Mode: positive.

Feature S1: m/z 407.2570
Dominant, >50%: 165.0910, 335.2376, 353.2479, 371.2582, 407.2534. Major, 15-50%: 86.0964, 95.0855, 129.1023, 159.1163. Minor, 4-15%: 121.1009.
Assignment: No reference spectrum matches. Formula: undetermined. Low-mass fragments fit 159.1163 C12H15+, 129.1023 C6H13N2O+, 121.1009 C9H13+, 95.0855 C7H11+, 86.0964 C5H12N+. Observed at 200 s.

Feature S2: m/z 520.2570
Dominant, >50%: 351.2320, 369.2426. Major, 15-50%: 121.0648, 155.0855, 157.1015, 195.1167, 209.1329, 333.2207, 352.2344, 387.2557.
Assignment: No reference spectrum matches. Formula: undetermined. Low-mass fragments fit 157.1015 C12H13+, 155.0855 C12H11+, 121.0648 C8H9O+. Observed at 243 s.

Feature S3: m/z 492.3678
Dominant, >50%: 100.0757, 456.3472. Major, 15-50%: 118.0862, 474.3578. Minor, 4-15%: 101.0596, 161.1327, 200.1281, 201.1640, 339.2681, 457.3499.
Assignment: Likely Val-DCA, CC(C)C(NC(=O)CCC(C)C1CCC2C3CCC4CC(O)CCC4(C)C3CC(O)C12C)C(=O)O or a close isomer (C29H49NO5, [M+H]+). Class: Steroids and steroid derivatives. Observed at 288 s.
Assigned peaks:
- m/z 100.0757 C5H10NO+
- m/z 101.0596 C5H9O2+
- m/z 118.0862 C5H12NO2+
- m/z 161.1327 C12H17+
- m/z 200.1281 C10H18NO3+
- m/z 201.1640 C15H21+
- m/z 456.3472 C29H46NO3+ loss of 2 H2O
- m/z 474.3578 C29H48NO4+ loss of H2O

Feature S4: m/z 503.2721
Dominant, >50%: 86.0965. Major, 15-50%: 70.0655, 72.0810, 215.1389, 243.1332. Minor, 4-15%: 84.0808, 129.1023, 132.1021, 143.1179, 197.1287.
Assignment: Likely formula C22H38N4O9 ([M+H]+, ion C22H39N4O9+). Observed at 152 s.
Ranked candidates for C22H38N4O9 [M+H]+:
- CC(C)CC(N)C(=O)NC(CCC(=O)O)C(=O)NC(CCC(=O)O)C(=O)NC(CC(C)C)C(=O)O (0.13)
- none of these (0.87)
Assigned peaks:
- m/z 70.0655 C4H8N+
- m/z 72.0810 C4H10N+
- m/z 84.0808 C5H10N+
- m/z 86.0965 C5H12N+
- m/z 129.1023 C6H13N2O+
- m/z 132.1021 C6H14NO2+
- m/z 143.1179 C7H15N2O+
- m/z 197.1287 C10H17N2O2+
- m/z 215.1389 C10H19N2O3+
- m/z 243.1332 C11H19N2O4+

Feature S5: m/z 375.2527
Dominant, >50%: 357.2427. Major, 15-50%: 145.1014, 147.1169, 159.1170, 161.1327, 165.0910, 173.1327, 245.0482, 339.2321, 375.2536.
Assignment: Likely formula C23H34O4 ([M+H]+, ion C23H35O4+). Observed at 221 s.
Ranked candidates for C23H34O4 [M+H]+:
- CC12CCC(O)CC1CCC1C2CCC2(C)C3CCC12OC1OC(=O)CC13 (0.18)
- CC12CCC(O)CC1CCC1C2CCC2(C)C1CCC2(O)C1=CC(=O)OC1 (0.11)
- CCC(C1=CC(=O)OC1)C1(C)CCC2C(CCC3CC(O)CCC32C)C1=O (0.07)
- Digitoxigenin, CC12CCC(O)CC1CCC1C2CCC2(C)C(C3=CC(=O)OC3)CCC12O (0.06)
- none of these (0.58)
Assigned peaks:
- m/z 145.1014 C11H13+
- m/z 147.1169 C11H15+
- m/z 159.1170 C12H15+
- m/z 161.1327 C12H17+
- m/z 165.0910 C10H13O2+
- m/z 173.1327 C13H17+
- m/z 339.2321 C23H31O2+ loss of 2 H2O
- m/z 357.2427 C23H33O3+ loss of H2O
- m/z 375.2536 precursor

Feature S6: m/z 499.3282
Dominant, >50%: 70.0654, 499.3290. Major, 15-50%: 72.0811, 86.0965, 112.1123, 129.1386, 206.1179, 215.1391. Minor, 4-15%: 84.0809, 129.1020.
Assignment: Tentative composition C28H43N4O4+. Observed at 152 s.
Ranked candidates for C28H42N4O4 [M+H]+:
- O=C(CCc1ccccc1O)NCCCNCCCCNCCCNC(=O)CCc1ccccc1O (0.11)
- NCCCN(CCCCN(CCCN)C(=O)CCc1ccc(O)cc1)C(=O)CCc1ccc(O)cc1 (in silico) (0.05)
- NCCCNCCCCN(CCCNC(=O)CCc1ccc(O)cc1)C(=O)CCc1ccc(O)cc1 (in silico) (0.03)
- none of these (0.81)
Assigned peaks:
- m/z 70.0654 C4H8N+
- m/z 72.0811 C4H10N+
- m/z 84.0809 C5H10N+
- m/z 86.0965 C5H12N+
- m/z 112.1123 C7H14N+
- m/z 129.1020 C6H13N2O+
- m/z 129.1386 C7H17N2+
- m/z 206.1179 C12H16NO2+
- m/z 215.1391 C10H19N2O3+
- m/z 499.3290 precursor

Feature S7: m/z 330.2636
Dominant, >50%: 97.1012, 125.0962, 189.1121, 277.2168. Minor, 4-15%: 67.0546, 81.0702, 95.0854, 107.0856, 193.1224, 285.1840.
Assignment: Likely formula C18H32O4 ([M+NH4]+, ion C18H36NO4+). Class: Fatty Acyls. Observed at 320 s.
Ranked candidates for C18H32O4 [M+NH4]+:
- 9-[(Z)-non-2-enoxy]-9-oxononanoic acid, CCCCCCC=CCOC(=O)CCCCCCCC(=O)O (0.49)
- none of these (0.51)
Assigned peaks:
- m/z 67.0546 C5H7+
- m/z 81.0702 C6H9+
- m/z 95.0854 C7H11+
- m/z 97.1012 C7H13+
- m/z 107.0856 C8H11+
- m/z 125.0962 C8H13O+
- m/z 189.1121 C9H17O4+ loss of C9H19N
- m/z 277.2168 C18H29O2+ loss of 2 H2O + NH3

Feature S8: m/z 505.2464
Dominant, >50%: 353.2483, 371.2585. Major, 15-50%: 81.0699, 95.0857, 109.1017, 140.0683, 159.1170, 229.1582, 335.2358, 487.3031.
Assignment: Tentative composition C24H41O9S+. Another ion of the same compound would help confirm this. Observed at 254 s.

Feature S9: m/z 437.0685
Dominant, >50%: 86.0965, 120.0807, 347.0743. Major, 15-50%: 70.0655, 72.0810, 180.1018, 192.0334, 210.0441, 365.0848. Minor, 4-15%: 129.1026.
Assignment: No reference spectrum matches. Formula: undetermined. Low-mass fragments fit 129.1026 C6H13N2O+, 120.0807 C8H10N+, 86.0965 C5H12N+, 72.0810 C4H10N+, 70.0655 C4H8N+. Observed at 181 s.

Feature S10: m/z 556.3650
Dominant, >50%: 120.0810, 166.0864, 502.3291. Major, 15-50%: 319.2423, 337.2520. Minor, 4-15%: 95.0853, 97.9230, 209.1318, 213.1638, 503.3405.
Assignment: [M+H]+ of C33H49NO6; best candidate, uncertain: Phe-CA, CC(CCC(=O)NC(Cc1ccccc1)C(=O)O)C1CCC2C3C(O)CC4CC(O)CCC4(C)C3CC(O)C12C. Class: Steroids and steroid derivatives. Observed at 319 s.
Ranked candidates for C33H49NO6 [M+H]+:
- Phe-CA, CC(CCC(=O)NC(Cc1ccccc1)C(=O)O)C1CCC2C3C(O)CC4CC(O)CCC4(C)C3CC(O)C12C (0.53)
- none of these (0.47)
Assigned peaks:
- m/z 95.0853 C7H11+
- m/z 120.0810 C8H10N+
- m/z 166.0864 C9H12NO2+
- m/z 209.1318 C16H17+
- m/z 213.1638 C16H21+
- m/z 319.2423 C24H31+
- m/z 337.2520 C24H33O+
- m/z 502.3291 C30H46O6+•

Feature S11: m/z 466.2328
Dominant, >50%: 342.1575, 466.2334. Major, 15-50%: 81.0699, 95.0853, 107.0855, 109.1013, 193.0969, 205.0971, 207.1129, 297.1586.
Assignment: Tentative composition C26H32N3O5+. Another ion of the same compound would help confirm this. Observed at 224 s.
Assigned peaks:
- m/z 81.0699 C6H9+
- m/z 95.0853 C7H11+
- m/z 107.0855 C8H11+
- m/z 109.1013 C8H13+
- m/z 193.0969 C10H13N2O2+
- m/z 205.0971 C11H13N2O2+
- m/z 207.1129 C11H15N2O2+
- m/z 297.1586 C18H21N2O2+ loss of C8H11NO3
- m/z 342.1575 C19H22N2O4+•
- m/z 466.2334 precursor

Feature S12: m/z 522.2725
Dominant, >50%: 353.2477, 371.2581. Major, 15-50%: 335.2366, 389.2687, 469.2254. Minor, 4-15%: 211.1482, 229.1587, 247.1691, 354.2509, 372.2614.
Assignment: Likely formula C24H40O9S ([M+NH4]+, ion C24H44NO9S+). Observed at 254 s.

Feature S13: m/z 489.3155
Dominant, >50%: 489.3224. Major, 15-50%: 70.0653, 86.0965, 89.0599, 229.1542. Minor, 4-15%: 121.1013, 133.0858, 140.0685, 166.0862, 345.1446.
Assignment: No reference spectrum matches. Formula: undetermined. Low-mass fragments fit 133.0858 C6H13O3+, 121.1013 C9H13+, 89.0599 C4H9O2+, 86.0965 C5H12N+, 70.0653 C4H8N+. Observed at 212 s.

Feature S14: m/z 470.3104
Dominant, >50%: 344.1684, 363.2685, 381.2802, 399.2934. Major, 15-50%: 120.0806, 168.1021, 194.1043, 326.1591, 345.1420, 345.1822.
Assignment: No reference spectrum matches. Formula: undetermined. Low-mass fragments fit 120.0806 C8H10N+. Observed at 226 s.

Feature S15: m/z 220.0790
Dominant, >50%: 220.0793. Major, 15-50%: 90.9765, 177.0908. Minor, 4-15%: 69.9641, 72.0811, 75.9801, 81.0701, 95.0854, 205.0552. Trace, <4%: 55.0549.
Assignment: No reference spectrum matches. Formula: undetermined. Low-mass fragments fit 95.0854 C7H11+, 81.0701 C6H9+, 55.0549 C4H7+. Observed at 184 s.

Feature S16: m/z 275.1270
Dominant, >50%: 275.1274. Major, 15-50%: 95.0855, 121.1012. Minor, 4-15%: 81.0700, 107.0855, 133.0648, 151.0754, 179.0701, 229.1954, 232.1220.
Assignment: Tentative composition C16H19O4+. Observed at 266 s.
Assigned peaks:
- m/z 81.0700 C6H9+ loss of C10H10O4
- m/z 95.0855 C7H11+ loss of C9H8O4
- m/z 107.0855 C8H11+ loss of C8H8O4
- m/z 121.1012 C9H13+ loss of C7H6O4
- m/z 133.0648 C9H9O+ loss of C7H10O3
- m/z 151.0754 C9H11O2+ loss of C7H8O2
- m/z 179.0701 C10H11O3+ loss of C6H8O
- m/z 275.1274 precursor

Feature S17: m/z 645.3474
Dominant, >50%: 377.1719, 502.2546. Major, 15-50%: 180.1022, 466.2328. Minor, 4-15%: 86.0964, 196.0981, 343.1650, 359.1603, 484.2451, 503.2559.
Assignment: Likely formula C33H48N4O9 ([M+H]+, ion C33H49N4O9+). Observed at 226 s.
Assigned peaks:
- m/z 86.0964 C5H12N+
- m/z 180.1022 C10H14NO2+
- m/z 343.1650 C19H23N2O4+
- m/z 359.1603 C19H23N2O5+
- m/z 377.1719 C19H25N2O6+
- m/z 466.2328 C26H32N3O5+ loss of C7H17NO4
- m/z 484.2451 C26H34N3O6+ loss of C7H15NO3
- m/z 502.2546 C26H36N3O7+ loss of C7H13NO2

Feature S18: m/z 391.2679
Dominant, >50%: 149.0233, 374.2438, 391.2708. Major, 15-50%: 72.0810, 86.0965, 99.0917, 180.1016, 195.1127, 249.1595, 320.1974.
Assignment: Tentative composition C21H35N4O3+. Observed at 161 s.
Assigned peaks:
- m/z 72.0810 C4H10N+
- m/z 86.0965 C5H12N+
- m/z 99.0917 C5H11N2+
- m/z 149.0233 C8H5O3+
- m/z 180.1016 C10H14NO2+
- m/z 195.1127 C10H15N2O2+ loss of C11H20N2O
- m/z 249.1595 C14H21N2O2+ loss of C7H14N2O
- m/z 320.1974 C17H26N3O3+ loss of C4H9N
- m/z 374.2438 C21H32N3O3+ loss of NH3
- m/z 391.2708 precursor

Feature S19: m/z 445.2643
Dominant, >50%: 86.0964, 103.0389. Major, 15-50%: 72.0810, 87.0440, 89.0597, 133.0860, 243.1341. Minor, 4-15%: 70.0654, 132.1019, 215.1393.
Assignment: Likely formula C20H36N4O7 ([M+H]+, ion C20H37N4O7+). Observed at 157 s.
Assigned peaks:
- m/z 70.0654 C4H8N+
- m/z 72.0810 C4H10N+
- m/z 86.0964 C5H12N+
- m/z 87.0440 C4H7O2+
- m/z 89.0597 C4H9O2+
- m/z 103.0389 C4H7O3+
- m/z 132.1019 C6H14NO2+
- m/z 133.0860 C6H13O3+
- m/z 215.1393 C10H19N2O3+
- m/z 243.1341 C11H19N2O4+

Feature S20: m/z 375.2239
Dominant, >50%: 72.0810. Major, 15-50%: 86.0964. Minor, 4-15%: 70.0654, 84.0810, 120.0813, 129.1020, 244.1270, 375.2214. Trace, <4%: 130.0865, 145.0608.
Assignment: Likely formula C16H30N4O6 ([M+H]+, ion C16H31N4O6+). Observed at 122 s.
Assigned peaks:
- m/z 70.0654 C4H8N+
- m/z 72.0810 C4H10N+
- m/z 84.0810 C5H10N+
- m/z 86.0964 C5H12N+
- m/z 120.0813 C8H10N+
- m/z 129.1020 C6H13N2O+
- m/z 375.2214 precursor

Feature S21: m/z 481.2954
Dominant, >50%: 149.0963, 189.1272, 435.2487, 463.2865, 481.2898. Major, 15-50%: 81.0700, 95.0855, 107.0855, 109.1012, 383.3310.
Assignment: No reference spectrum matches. Formula candidates: C31H37N4O+ (76% of fragment height). Mass differences fit H2O to 463.2865. Low-mass fragments fit 149.0963 C10H13O+, 109.1012 C8H13+, 107.0855 C8H11+, 95.0855 C7H11+, 81.0700 C6H9+. Observed at 317 s.

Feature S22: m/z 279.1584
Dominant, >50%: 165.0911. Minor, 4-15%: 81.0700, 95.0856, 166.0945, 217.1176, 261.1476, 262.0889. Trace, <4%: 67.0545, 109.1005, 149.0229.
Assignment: [M+H]+ of C16H22O4; best candidate, uncertain: alpha-Cehc, Cc1c(C)c2c(c(C)c1O)CCC(C)(CCC(=O)O)O2. Observed at 274 s.
Ranked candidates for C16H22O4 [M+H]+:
- alpha-Cehc, Cc1c(C)c2c(c(C)c1O)CCC(C)(CCC(=O)O)O2 (0.50)
- Cc1c(C)c2c(c(C)c1O)CC(CCC(=O)O)C(C)O2 (0.08)
- alpha-tocopheronolactone, Cc1c(C)c(O)c(CCC2(C)CCC(=O)O2)c(C)c1O (0.06)
- Cc1c(C)c2c(c(C)c1O)CC(CC(=O)O)C(C)(C)O2 (0.04)
- none of these (0.32)
Assigned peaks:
- m/z 81.0700 C6H9+ loss of C10H14O4
- m/z 95.0856 C7H11+ loss of C9H12O4
- m/z 165.0911 C10H13O2+ loss of C6H10O2
- m/z 261.1476 C16H21O3+ loss of H2O

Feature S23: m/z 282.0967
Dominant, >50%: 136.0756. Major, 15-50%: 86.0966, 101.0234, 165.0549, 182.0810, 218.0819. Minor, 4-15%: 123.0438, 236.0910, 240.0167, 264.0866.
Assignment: [M+H]+ of C13H15NO6, probably O=C(O)CCC(=O)NC(Cc1ccc(O)cc1)C(=O)O. Class: Carboxylic acids and derivatives. Observed at 72 s.
Ranked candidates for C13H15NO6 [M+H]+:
- O=C(O)CCC(=O)NC(Cc1ccc(O)cc1)C(=O)O (0.72)
- none of these (0.28)
Assigned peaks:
- m/z 86.0966 C5H12N+ loss of C8H4O6
- m/z 101.0234 C4H5O3+ (*C(=O)CCC(=O)O)
- m/z 123.0438 C7H7O2+ loss of C6H9NO4
- m/z 136.0756 C8H10NO+ tyrosine immonium
- m/z 165.0549 C9H9O3+ (*C(Cc1ccc(O)cc1)C(=O)O)
- m/z 182.0810 C9H12NO3+ (*NC(Cc1ccc(O)cc1)C(=O)O)
- m/z 218.0819 C12H12NO3+ loss of CH2O2 + H2O
- m/z 236.0910 C12H14NO4+ loss of CH2O2
- m/z 264.0866 C13H14NO5+ loss of H2O

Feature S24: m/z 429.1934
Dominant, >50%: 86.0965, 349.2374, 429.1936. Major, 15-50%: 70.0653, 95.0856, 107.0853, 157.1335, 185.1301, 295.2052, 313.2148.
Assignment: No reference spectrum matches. Formula: undetermined. Mass differences fit SO3 to 349.2374. Low-mass fragments fit 157.1335 C8H17N2O+, 107.0853 C8H11+, 95.0856 C7H11+, 86.0965 C5H12N+, 70.0653 C4H8N+. Observed at 198 s.

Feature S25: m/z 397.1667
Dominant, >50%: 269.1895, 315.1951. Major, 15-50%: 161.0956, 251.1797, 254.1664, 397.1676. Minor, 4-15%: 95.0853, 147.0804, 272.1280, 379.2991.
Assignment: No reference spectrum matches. Formula candidates: C20H29O6S+ (83% of fragment height). Low-mass fragments fit 95.0853 C7H11+. Observed at 234 s.

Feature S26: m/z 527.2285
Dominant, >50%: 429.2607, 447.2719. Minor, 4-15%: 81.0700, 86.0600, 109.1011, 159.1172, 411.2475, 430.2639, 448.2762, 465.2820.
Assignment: Likely formula C24H40O9S ([M+Na]+, ion C24H40NaO9S+). Class: Steroids and steroid derivatives. Observed at 254 s.
Assigned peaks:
- m/z 81.0700 C6H9+
- m/z 109.1011 C8H13+
- m/z 159.1172 C12H15+
- m/z 429.2607 C24H38NaO5+ loss of H2O4S
- m/z 447.2719 C24H40NaO6+ loss of SO3

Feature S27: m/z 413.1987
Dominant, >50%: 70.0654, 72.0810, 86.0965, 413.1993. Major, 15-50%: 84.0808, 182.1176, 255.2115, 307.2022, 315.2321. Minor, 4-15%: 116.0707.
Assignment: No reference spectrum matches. Formula: undetermined. Low-mass fragments fit 116.0707 C5H10NO2+, 86.0965 C5H12N+, 84.0808 C5H10N+, 72.0810 C4H10N+, 70.0654 C4H8N+. Observed at 187 s.

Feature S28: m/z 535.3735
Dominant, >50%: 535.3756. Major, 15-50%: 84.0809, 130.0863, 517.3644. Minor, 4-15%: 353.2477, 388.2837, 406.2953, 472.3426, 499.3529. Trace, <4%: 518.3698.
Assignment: Likely formula C30H50N2O6 ([M+H]+, ion C30H51N2O6+). Class: Steroids and steroid derivatives. A better scan would help confirm this. Observed at 218 s.
Assigned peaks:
- m/z 84.0809 C5H10N+
- m/z 130.0863 C6H12NO2+
- m/z 388.2837 C24H38NO3+ loss of C6H13NO3
- m/z 406.2953 C24H40NO4+ loss of C6H11NO2
- m/z 472.3426 C29H46NO4+ loss of CH5NO2
- m/z 499.3529 C30H47N2O4+ loss of 2 H2O
- m/z 517.3644 C30H49N2O5+ loss of H2O
- m/z 535.3756 precursor

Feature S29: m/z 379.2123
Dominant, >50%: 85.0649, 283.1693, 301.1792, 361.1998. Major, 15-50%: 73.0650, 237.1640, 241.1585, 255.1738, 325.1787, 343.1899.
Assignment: Tentative composition C21H31O6+. Observed at 256 s.
Assigned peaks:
- m/z 73.0650 C4H9O+
- m/z 85.0649 C5H9O+
- m/z 237.1640 C18H21+ loss of C3H10O6
- m/z 241.1585 C17H21O+ loss of C4H10O5
- m/z 255.1738 C18H23O+ loss of C3H8O5
- m/z 283.1693 C19H23O2+ loss of C2H8O4
- m/z 301.1792 C19H25O3+ loss of C2H6O3
- m/z 325.1787 C21H25O3+ loss of 3 H2O
- m/z 343.1899 C21H27O4+ loss of 2 H2O
- m/z 361.1998 C21H29O5+ loss of H2O

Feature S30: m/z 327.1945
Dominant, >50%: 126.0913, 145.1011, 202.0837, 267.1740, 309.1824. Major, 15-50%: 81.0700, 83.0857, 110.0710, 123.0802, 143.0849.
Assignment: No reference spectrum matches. Formula: undetermined. Mass differences fit C2H4O2 to 267.1740. Low-mass fragments fit 145.1011 C11H13+, 143.0849 C11H11+, 126.0913 C7H12NO+, 123.0802 C8H11O+, 110.0710 C5H8N3+, 83.0857 C6H11+, 81.0700 C6H9+. Observed at 194 s.

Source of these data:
Organism or sample type: Rattus norvegicus
Mass spectrometer: maXis
Study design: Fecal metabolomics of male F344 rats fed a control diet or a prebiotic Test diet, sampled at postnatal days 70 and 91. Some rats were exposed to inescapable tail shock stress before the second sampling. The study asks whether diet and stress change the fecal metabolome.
Material: feces
Method: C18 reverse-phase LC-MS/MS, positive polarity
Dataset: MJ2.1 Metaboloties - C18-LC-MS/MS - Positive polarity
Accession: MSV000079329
